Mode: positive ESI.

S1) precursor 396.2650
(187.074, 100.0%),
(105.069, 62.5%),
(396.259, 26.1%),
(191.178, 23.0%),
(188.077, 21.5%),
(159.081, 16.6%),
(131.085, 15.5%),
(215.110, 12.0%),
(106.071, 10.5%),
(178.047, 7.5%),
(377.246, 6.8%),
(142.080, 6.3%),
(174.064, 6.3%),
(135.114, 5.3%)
Best ion formula, uncertain: C26H35O3+. The selected precursor is its M+1 isotope peak. RT = 9.4 min

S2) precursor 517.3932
(488.278, 100.0%),
(421.345, 56.8%) [C30H45O+],
(205.158, 36.6%) [C14H21O+],
(409.346, 32.8%) [C29H45O+],
(481.366, 25.0%) [C32H49O3+],
(280.097, 25.0%),
(469.369, 20.3%) [C31H49O3+],
(215.179, 19.8%) [C16H23+],
(189.165, 18.3%) [C14H21+],
(486.264, 17.6%),
(422.349, 17.6%),
(487.264, 17.5%),
(187.148, 16.9%) [C14H19+],
(135.116, 16.8%) [C10H15+]
Ion C32H53O5+, likely [M+H]+ of C32H52O5; structure open. Class: Prenol lipids. RT = 9.1 min

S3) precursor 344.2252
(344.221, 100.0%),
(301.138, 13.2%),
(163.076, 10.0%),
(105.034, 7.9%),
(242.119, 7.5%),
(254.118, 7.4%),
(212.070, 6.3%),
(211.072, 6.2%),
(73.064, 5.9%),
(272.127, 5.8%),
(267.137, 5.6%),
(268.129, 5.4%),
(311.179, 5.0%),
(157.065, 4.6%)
Best ion formula, uncertain: C21H30NO3+. RT = 9.2 min

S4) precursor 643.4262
(643.420, 100.0%) [precursor],
(421.346, 42.2%) [C30H45O+],
(259.095, 33.3%) [C15H15O4+],
(241.086, 29.3%) [C15H13O3+],
(481.369, 20.2%) [C32H49O3+],
(201.165, 15.9%) [C15H21+],
(215.178, 14.0%) [C16H23+],
(422.350, 13.0%),
(159.114, 12.7%),
(625.376, 12.1%),
(114.055, 11.2%),
(175.147, 10.5%) [C13H19+],
(133.101, 9.8%) [C10H13+],
(403.337, 9.5%) [C30H43+]
Best ion formula, uncertain: C38H59O8+. RT = 9.2 min

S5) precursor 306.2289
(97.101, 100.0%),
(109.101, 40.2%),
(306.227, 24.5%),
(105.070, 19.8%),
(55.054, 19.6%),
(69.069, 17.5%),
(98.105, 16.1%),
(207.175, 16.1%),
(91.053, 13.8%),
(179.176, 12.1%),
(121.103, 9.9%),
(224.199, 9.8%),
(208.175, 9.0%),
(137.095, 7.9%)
Low-mass fragments fit 105.070 C8H9+, 97.101 C7H13+, 69.069 C5H9+, 55.054 C4H7+. Tentative formulas, best first: C15H32NO5+ (score 0.17, explains 59%); C19H32NS+ (score 0.10, explains 46%). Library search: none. RT = 9.1 min

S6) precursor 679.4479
(421.346, 100.0%) [C30H45O+],
(187.148, 49.6%) [C14H19+],
(439.356, 48.7%) [C30H47O2+],
(481.366, 45.7%) [C32H49O3+],
(409.344, 43.9%) [C29H45O+],
(203.179, 41.5%) [C15H23+],
(469.365, 39.9%) [C31H49O3+],
(205.158, 37.9%) [C14H21O+],
(189.164, 36.2%) [C14H21+],
(422.349, 34.5%),
(201.163, 33.8%) [C15H21+],
(215.180, 33.1%) [C16H23+],
(403.335, 28.5%),
(177.164, 25.7%) [C13H21+]
Ion C38H63O10+, likely [M+H]+ of C38H62O10; structure open. RT = 9.1 min

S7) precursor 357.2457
(165.055, 100.0%) [C9H9O3+],
(328.189, 14.5%),
(149.060, 12.2%) [C9H9O2+],
(177.056, 10.9%),
(301.147, 10.5%),
(147.041, 10.2%),
(69.071, 10.0%),
(163.076, 10.0%) [C10H11O2+],
(163.037, 9.9%),
(62.989, 8.7%),
(328.124, 8.7%),
(346.684, 8.3%),
(135.046, 7.5%),
(203.068, 7.5%)
Tentatively CC(C)=CCCC(C)=CCCC(C)=CCc1c(O)cc(C)c(C=O)c1O or a related isomer (C23H32O3, [M+H]+). RT = 9.2 min

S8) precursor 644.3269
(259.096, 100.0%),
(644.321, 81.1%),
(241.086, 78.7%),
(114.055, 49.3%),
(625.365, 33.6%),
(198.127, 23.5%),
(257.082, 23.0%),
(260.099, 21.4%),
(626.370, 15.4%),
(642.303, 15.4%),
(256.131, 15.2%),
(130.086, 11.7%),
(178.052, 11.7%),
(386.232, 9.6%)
Low-mass fragments fit 130.086 C6H12NO2+, 114.055 C5H8NO2+. No confident formula. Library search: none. RT = 9.1 min

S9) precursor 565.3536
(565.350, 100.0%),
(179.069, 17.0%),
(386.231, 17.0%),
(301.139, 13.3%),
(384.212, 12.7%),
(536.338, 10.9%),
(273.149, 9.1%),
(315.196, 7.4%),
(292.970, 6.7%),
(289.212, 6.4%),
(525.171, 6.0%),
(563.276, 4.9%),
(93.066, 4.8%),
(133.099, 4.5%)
No confident formula. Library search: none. RT = 9.3 min

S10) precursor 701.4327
(701.423, 100.0%) [precursor],
(479.350, 7.5%),
(641.399, 4.8%) [C36H58NaO8+],
(453.222, 2.5%) [C25H34NaO6+],
(421.342, 2.2%) [C28H46NaO+],
(185.042, 1.8%) [C6H10NaO5+],
(699.342, 1.7%),
(642.410, 1.7%),
(215.178, 1.5%) [C16H23+],
(639.398, 1.4%),
(107.085, 1.4%) [C8H11+],
(147.113, 1.3%),
(201.164, 1.3%) [C15H21+],
(643.419, 1.2%)
Best ion formula, uncertain: C38H62NaO10+. Another ion of the same compound would help confirm this. RT = 9.2 min

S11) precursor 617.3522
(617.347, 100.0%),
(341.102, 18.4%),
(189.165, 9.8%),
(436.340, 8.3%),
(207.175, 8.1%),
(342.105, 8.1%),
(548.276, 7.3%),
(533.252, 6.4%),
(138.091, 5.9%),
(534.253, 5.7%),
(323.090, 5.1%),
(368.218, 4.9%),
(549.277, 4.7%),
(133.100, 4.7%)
No confident formula. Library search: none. RT = 9.3 min

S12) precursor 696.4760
(421.343, 100.0%),
(517.387, 82.5%) [C32H53O5+],
(457.367, 59.5%) [C30H49O3+],
(422.351, 47.0%) [C30H46O+•],
(205.158, 46.5%) [C14H21O+],
(439.357, 40.7%) [C30H47O2+],
(215.178, 38.0%) [C16H23+],
(518.389, 32.9%),
(368.219, 31.8%),
(481.376, 28.2%) [C28H51NO5+•],
(440.356, 26.9%),
(203.180, 26.5%) [C15H23+],
(189.165, 25.9%),
(207.176, 15.8%)
Best ion formula, uncertain: C38H66NO10+. RT = 9.2 min

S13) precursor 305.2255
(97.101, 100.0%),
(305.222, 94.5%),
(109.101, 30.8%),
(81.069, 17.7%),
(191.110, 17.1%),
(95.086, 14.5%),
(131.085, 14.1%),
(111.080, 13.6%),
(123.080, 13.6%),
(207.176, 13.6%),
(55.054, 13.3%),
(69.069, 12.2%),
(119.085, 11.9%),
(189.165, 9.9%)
Low-mass fragments fit 131.085 C10H11+, 119.085 C9H11+, 109.101 C8H13+, 97.101 C7H13+, 95.086 C7H11+, 81.069 C6H9+, 69.069 C5H9+, 55.054 C4H7+. Tentative formulas, best first: C18H29N2O2+ (score 0.44, explains 71%); C16H34O3P+ (score 0.10, explains 71%). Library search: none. RT = 9.1 min

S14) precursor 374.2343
(165.055, 100.0%) [C9H9O3+],
(374.233, 25.6%) [precursor],
(73.065, 19.2%) [C4H9O+],
(310.177, 16.4%) [C20H24NO2+],
(342.206, 13.9%) [C21H28NO3+],
(163.039, 11.1%) [C9H7O3+],
(253.123, 8.6%),
(372.224, 7.0%),
(123.048, 5.3%),
(169.072, 5.2%),
(137.129, 5.0%),
(105.072, 4.9%),
(137.057, 4.8%),
(355.226, 4.7%)
Best ion formula, uncertain: C22H32NO4+. RT = 9.3 min

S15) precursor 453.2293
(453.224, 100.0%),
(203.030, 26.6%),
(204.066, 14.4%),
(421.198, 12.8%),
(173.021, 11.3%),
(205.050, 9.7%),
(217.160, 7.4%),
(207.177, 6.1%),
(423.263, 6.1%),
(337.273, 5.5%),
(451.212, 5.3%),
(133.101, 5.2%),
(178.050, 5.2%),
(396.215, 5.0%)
Best ion formula, uncertain: C25H34NaO6+. RT = 9.2 min

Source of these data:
Sample origin: Stachybotrys
Instrument: Xevo G2 Q-Tof
Study design: Saprobic Stachybotrys fungi isolated from semi-arid regions of Brazil were cultured with different additives, likely to induce spirolactam/spirolactone metabolites. Each treatment has a matching blank (medium) sample.
Treatment: alanine
Data set: Stachybotrys at
Keywords: spirolactans
MassIVE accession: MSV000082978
